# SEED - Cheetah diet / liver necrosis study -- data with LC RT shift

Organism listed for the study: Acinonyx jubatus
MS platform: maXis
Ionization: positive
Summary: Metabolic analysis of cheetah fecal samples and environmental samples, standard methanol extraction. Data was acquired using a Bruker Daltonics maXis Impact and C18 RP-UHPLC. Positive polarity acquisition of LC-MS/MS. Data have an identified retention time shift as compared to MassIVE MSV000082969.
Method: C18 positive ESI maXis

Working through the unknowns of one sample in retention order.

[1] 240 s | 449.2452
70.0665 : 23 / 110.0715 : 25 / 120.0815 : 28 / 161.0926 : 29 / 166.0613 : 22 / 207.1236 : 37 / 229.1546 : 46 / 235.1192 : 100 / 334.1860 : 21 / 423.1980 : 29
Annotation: Probably not a sample metabolite as such: magnesium adduct ion, MgC17H37N4O8+.

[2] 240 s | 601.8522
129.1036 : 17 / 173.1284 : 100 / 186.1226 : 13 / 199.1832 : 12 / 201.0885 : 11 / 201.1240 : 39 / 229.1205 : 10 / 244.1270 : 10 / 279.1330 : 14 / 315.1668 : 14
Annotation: Unassigned.

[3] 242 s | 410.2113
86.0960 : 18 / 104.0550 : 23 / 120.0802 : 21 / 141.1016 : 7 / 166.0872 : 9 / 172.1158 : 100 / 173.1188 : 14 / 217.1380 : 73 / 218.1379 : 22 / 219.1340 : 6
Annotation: C20H32N3O4S+; most likely C20H31N3O4S as [M+H]+. No structure assigned.
Possible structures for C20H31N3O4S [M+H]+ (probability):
  Met-Leu-Phe acetate salt, CSCCC(N)C(=O)NC(CC(C)C)C(=O)NC(Cc1ccccc1)C(=O)O, p=0.30
  Met-Ile-Phe, CCC(C)C(NC(=O)C(N)CCSC)C(=O)NC(Cc1ccccc1)C(=O)O, p=0.10
  none of these, p=0.60
Assigned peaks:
  219.1340 = C9H19N2O4+ (loss of C11H13NS)
  217.1380 = C10H21N2OS+ (loss of C10H11NO3)
  172.1158 = C9H18NS+
  166.0872 = C9H12NO2+
  120.0802 = C8H10N+
  86.0960 = C5H12N+

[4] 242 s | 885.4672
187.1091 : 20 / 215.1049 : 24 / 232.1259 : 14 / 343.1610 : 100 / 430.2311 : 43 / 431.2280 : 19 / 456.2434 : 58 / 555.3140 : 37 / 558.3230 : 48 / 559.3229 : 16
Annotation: Not annotated.

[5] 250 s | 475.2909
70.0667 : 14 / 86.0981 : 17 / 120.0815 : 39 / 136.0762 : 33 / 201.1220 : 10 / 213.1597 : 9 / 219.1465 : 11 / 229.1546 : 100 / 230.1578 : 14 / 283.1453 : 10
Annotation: C25H39N4O5+; most likely C25H38N4O5 as [M+H]+. No structure assigned.
Possible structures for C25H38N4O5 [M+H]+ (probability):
  CCC(C)C(NC(=O)C1CCCN1C(=O)C(Cc1ccccc1)NC(=O)C(N)C(C)C)C(=O)O (in silico), p=0.12
  CC(C)CC(NC(=O)C1CCCN1C(=O)C(Cc1ccccc1)NC(=O)C(N)C(C)C)C(=O)O (in silico), p=0.05
  none of these, p=0.83
Assigned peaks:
  283.1453 = C17H19N2O2+ (loss of C8H20N2O3)
  229.1546 = C11H21N2O3+
  219.1465 = C8H19N4O3+
  213.1597 = C11H21N2O2+
  136.0762 = C8H10NO+
  120.0815 = C8H10N+

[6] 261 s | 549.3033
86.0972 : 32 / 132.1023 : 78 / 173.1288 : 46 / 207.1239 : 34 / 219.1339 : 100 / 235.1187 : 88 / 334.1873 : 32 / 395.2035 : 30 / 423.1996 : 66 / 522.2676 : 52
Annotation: Low-mass fragments fit 173.1288 C8H17N2O2+, 132.1023 C6H14NO2+, 86.0972 C5H12N+. Possible markers: 86.0972 (leucine or isoleucine immonium).

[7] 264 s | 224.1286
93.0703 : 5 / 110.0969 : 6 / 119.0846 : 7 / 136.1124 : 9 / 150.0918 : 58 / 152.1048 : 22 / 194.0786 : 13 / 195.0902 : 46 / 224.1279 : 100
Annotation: Ion formula probably C12H18NO3+.
Assigned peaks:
  224.1279 = C12H18NO3+ (precursor)
  195.0902 = C10H13NO3+•
  150.0918 = C9H12NO+ (loss of C3H6O2)
  136.1124 = C9H14N+ (loss of C3H4O3)
  110.0969 = C7H12N+ (loss of C5H6O3)
  93.0703 = C7H9+ (loss of C5H9NO3)

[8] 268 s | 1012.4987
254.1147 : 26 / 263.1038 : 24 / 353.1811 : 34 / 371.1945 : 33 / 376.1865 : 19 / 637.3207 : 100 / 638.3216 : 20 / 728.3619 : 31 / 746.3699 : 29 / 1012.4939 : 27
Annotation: C48H70N9O15+; most likely C48H69N9O15 as [M+H]+. No structure assigned.

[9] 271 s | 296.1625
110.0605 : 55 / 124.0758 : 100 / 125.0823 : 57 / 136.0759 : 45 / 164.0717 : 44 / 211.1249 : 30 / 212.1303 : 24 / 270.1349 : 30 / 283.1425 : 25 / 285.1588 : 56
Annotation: Low-mass fragments fit 136.0759 C8H10NO+, 125.0823 C5H9N4+, 110.0605 C6H8NO+. Possible markers: 136.0759 (tyrosine immonium).

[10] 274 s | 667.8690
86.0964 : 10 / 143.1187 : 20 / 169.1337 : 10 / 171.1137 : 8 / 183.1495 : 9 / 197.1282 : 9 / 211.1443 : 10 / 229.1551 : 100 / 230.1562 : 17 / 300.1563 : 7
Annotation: Low-mass fragments fit 143.1187 C7H15N2O+, 86.0964 C5H12N+.

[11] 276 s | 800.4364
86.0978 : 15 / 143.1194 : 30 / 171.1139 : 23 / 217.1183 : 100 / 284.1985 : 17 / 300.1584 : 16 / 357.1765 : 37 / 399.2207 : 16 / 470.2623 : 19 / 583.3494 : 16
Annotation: No annotation.

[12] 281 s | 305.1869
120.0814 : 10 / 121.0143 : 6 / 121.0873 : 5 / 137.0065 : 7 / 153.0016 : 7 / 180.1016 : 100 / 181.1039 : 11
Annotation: Tentatively methyl (2S)-2-(cyclohexylcarbamoylamino)-3-phenylpropanoate, COC(=O)C(Cc1ccccc1)NC(=O)NC1CCCCC1 (C17H24N2O3, [M+H]+). A better scan would help confirm this.
Possible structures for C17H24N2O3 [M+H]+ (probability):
  methyl (2S)-2-(cyclohexylcarbamoylamino)-3-phenylpropanoate, COC(=O)C(Cc1ccccc1)NC(=O)NC1CCCCC1, p=0.59
  none of these, p=0.41
Assigned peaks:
  180.1016 = C10H14NO2+ (loss of C7H11NO)
  120.0814 = C8H10N+ (loss of C9H15NO3)

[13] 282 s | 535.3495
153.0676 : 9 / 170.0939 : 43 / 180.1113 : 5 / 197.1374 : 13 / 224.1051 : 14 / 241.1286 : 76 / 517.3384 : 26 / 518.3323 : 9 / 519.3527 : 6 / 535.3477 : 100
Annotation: C28H47N4O6+; most likely C28H46N4O6 as [M+H]+. No structure assigned.

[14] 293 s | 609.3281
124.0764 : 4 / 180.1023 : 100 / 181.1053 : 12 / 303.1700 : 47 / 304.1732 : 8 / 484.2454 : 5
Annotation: C33H45N4O7+; most likely C33H44N4O7 as [M+H]+. No structure assigned. Likely class: Tetrapyrroles and derivatives.
Possible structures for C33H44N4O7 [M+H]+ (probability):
  CCC1=C(C)C(Cc2[nH]c(Cc3[nH]c(CC4NC(=O)C(C)=C4CCO)c(C)c3CCC(=O)O)c(CCC(=O)O)c2C)NC1=O, p=0.30
  CC=C1C(=O)NC(Cc2[nH]c(Cc3[nH]c(=CC4NC(=O)C(C)C4CC)c(=CO)c3CCC(=O)O)c(CCC(=O)O)c2C)C1C, p=0.04
  CCC1C(=O)NC(Cc2[nH]c(Cc3[nH]c(C=C4NC(=O)C(C)C4CC)c(C)c3CCC(=O)O)c(CCC(=O)O)c2C)C1=CO, p=0.04
  none of these, p=0.62
Assigned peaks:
  484.2454 = C26H34N3O6+ (loss of C7H11NO)
  303.1700 = C17H23N2O3+
  180.1023 = C10H14NO2+
  124.0764 = C7H10NO+

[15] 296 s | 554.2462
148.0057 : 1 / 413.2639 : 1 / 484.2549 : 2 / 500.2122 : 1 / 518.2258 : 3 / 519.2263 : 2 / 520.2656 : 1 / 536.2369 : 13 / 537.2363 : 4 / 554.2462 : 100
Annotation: Neutral losses: H2O to 536.2369, 2 H2O to 518.2258.
